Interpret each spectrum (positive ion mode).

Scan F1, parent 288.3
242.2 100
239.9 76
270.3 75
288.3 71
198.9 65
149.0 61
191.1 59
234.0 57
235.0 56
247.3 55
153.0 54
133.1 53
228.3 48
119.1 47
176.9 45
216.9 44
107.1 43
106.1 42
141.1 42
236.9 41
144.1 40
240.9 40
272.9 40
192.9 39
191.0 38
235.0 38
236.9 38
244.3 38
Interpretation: Best ion formula, uncertain: C17H38NO2+. This scan alone may not settle the call. Elutes at 4.6 min.

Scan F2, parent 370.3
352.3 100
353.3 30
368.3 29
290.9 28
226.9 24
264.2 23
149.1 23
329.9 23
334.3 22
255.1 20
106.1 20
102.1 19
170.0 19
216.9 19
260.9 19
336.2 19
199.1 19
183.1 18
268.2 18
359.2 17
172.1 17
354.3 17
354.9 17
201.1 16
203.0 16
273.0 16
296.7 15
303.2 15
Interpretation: Best ion formula, uncertain: C22H44NO3+. This scan alone may not settle the call. Elutes at 5.1 min.

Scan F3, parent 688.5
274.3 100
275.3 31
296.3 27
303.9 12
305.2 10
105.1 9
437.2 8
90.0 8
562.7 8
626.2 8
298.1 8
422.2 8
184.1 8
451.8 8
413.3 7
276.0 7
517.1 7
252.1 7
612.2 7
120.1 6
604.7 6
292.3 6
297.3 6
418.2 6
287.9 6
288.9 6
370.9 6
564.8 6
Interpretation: Best ion formula, uncertain: C37H71NO8P+. Elutes at 5.1 min.

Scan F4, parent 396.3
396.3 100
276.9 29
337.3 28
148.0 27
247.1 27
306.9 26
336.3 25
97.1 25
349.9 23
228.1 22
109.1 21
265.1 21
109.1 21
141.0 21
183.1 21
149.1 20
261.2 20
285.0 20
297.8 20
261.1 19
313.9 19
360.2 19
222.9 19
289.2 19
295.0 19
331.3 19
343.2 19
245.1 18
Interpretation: Best ion formula, uncertain: C22H47NNaO3+. This ion alone may not settle the call. Elutes at 5.7 min.

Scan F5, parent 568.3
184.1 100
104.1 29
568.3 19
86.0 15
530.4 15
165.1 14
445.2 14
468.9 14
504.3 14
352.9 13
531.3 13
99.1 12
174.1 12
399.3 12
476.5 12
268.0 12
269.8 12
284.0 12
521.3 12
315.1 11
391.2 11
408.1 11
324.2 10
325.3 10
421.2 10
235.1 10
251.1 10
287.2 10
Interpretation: Best ion formula, uncertain: C30H51NO7P+. This scan alone may not settle the call. Elutes at 5.9 min.

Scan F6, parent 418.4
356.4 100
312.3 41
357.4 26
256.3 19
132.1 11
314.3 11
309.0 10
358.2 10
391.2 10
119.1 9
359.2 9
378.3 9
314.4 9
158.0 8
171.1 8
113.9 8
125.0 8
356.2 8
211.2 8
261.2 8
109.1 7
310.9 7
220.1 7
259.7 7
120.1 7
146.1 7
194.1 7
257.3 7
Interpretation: Best ion formula, uncertain: C24H52NO4+. This scan alone may not settle the call. Elutes at 6.0 min.
Candidates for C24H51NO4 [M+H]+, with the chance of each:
- CCCCCCCCCCCCCCCCN(CCOCCO)CCOCCO: 0.35
- something else: 0.65

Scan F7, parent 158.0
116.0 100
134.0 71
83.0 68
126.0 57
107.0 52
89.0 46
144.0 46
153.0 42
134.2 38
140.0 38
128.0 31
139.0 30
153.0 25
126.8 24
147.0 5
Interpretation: Reads as inorganic or metal-containing ion. Elutes at 6.1 min.

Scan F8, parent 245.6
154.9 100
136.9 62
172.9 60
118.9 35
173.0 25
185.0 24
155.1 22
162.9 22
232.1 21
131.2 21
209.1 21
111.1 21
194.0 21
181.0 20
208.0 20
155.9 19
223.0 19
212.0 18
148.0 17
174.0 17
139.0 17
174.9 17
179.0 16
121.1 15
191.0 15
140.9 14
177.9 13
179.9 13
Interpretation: Reads as inorganic or metal-containing ion. Elutes at 6.7 min.

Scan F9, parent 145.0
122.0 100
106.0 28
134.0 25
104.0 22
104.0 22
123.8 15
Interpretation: Reads as inorganic or metal-containing ion. Elutes at 9.6 min.

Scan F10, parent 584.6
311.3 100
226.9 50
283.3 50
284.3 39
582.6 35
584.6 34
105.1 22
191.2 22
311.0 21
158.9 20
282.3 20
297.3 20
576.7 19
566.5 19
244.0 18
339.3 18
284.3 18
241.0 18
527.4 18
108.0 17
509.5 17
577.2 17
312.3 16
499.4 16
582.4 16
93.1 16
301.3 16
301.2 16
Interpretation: [M+NH4]+ of C36H70O4; a weak lead is FAHFA 36:0, CCCCCCCCCCCCCCCCCC(=O)OC(CCCCCCCCC)CCCCCCCC(=O)O or something close to it. Elutes at 11.1 min.

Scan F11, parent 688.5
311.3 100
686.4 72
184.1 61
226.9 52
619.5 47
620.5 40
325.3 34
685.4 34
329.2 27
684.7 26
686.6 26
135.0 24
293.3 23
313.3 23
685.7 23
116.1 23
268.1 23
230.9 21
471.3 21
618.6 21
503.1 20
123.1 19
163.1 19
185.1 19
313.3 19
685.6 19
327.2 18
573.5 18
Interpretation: Best ion formula, uncertain: C38H75NO7P+. This scan alone may not settle the call. Elutes at 11.1 min.

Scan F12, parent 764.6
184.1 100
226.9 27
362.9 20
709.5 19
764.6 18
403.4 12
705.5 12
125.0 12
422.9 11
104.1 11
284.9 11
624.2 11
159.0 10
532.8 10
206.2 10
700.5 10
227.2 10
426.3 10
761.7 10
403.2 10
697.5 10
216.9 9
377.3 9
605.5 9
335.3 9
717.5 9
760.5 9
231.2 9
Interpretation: A weak lead: LPC 36:6, C44H78NO7P, [M+H]+. Elutes at 11.4 min.

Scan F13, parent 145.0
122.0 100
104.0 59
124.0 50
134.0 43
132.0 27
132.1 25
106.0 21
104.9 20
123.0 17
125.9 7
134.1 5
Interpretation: Reads as inorganic or metal-containing ion. Elutes at 11.8 min.

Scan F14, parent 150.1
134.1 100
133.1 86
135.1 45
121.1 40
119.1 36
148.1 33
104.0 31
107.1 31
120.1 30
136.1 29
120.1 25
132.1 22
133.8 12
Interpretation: Best ion formula, uncertain: C10H16N+. Elutes at 11.9 min.

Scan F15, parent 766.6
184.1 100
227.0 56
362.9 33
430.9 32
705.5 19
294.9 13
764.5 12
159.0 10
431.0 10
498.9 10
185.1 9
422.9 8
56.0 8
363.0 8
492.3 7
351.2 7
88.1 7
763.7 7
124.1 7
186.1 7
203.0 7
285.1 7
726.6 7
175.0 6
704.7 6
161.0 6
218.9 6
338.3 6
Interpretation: Best ion formula, uncertain: C44H81NO7P+. This scan alone may not settle the call. Elutes at 11.9 min.

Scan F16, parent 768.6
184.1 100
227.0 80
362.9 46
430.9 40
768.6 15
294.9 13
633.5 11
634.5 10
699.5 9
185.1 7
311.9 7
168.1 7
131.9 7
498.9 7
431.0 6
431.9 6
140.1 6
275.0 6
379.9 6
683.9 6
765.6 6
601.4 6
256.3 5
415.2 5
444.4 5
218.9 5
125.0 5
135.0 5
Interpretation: Best ion formula, uncertain: C44H83NO7P+. This scan alone may not settle the call. Elutes at 12.0 min.

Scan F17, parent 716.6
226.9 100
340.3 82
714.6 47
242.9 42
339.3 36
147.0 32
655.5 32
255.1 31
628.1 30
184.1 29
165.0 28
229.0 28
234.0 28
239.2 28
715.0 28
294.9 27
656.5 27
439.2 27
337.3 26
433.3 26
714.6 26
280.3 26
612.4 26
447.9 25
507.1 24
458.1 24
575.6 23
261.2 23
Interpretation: Best ion formula, uncertain: C40H79NO7P+. This scan alone may not settle the call. Elutes at 12.3 min.

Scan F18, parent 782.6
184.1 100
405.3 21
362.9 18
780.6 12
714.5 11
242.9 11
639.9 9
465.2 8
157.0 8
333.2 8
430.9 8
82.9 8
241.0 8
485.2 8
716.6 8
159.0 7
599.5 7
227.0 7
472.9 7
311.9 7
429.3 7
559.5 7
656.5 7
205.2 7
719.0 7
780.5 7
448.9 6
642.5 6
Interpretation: Best ion formula, uncertain: C45H85NO7P+. Elutes at 12.3 min.

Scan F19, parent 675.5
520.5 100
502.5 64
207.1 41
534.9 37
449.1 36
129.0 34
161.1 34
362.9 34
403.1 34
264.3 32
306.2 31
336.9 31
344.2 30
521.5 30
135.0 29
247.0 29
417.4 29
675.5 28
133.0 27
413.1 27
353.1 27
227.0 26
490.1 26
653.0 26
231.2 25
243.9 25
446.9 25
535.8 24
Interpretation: Best ion formula, uncertain: C37H76N2O6P+. Elutes at 12.6 min.

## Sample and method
Organism listed for the study: Bryozoan and Tunicates
Mass spectrometer: maXis
Preparation in this study: Invertebrate extracts analysed by UPLC-MS/MS on a maXis instrument.
Study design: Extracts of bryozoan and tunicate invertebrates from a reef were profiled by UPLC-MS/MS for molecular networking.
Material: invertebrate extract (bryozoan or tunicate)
Method: UPLC-MS/MS, maXis
Dataset: Moorea Reef Invertebrate Interactions UPLC MS/MS
Tags: SILAC, Yeast
